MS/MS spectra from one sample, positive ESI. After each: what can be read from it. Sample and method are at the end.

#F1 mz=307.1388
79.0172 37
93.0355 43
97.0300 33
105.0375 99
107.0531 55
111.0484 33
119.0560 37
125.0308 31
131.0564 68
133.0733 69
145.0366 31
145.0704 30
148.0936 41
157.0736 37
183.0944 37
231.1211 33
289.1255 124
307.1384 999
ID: Formula: undetermined. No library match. It comes off at 0.7 min.

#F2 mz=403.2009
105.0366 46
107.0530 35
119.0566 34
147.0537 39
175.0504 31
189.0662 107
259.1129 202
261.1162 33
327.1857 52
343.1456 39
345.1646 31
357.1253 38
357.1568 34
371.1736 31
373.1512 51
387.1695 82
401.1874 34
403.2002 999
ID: Neutral losses: CH4O to 371.1736. Formula: undetermined. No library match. It comes off at 0.9 min.

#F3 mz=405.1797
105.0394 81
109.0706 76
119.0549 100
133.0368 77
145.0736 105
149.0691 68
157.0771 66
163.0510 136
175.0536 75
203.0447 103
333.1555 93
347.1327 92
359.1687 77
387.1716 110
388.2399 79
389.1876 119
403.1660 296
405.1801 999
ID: Best ion formula, uncertain: C24H25N2O4+. A better scan would help confirm this. It comes off at 0.6 min.

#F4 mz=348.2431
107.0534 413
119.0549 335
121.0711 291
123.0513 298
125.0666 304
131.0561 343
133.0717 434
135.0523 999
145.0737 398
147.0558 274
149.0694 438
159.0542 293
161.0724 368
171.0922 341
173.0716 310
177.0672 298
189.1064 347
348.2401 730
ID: Small ions: 171.0922 C11H11N2+. Formula: undetermined. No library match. It comes off at 0.8 min.

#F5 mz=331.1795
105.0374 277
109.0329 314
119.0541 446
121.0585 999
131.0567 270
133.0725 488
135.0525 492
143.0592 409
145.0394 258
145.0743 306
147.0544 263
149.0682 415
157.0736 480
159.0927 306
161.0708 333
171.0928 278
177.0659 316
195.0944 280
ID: Formula: undetermined. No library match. It comes off at 0.8 min.

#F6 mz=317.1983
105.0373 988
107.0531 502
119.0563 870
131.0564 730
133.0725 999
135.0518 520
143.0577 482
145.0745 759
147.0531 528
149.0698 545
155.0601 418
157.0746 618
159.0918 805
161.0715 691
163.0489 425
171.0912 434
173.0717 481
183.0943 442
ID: Small ions: 171.0912 C11H11N2+. Formula: undetermined. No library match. It comes off at 0.9 min.

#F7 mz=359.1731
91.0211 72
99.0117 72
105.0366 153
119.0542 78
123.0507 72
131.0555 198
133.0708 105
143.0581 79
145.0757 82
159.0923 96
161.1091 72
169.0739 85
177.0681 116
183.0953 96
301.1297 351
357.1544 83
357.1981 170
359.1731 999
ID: Formula: undetermined. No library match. It comes off at 1.1 min.

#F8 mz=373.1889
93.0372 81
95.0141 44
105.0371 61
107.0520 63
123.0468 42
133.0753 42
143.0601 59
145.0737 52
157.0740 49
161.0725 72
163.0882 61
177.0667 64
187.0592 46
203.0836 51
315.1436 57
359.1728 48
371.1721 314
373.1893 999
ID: Small ions: 143.0601 C9H7N2+. Formula: undetermined. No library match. It comes off at 0.9 min.

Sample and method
Organism: Sarcophyton glaucum
Instrument: maXis
Sample metadata: extract: dichloromethane-methanol (1:1); strain: S. glaucum clade D; latitude and longitude as deposited: 7.70 N, 134.56 E; method: C18 reverse phase, ESI positive, maXis; material: soft coral crude extract
Study: Sarcophyton coral samples from Palau
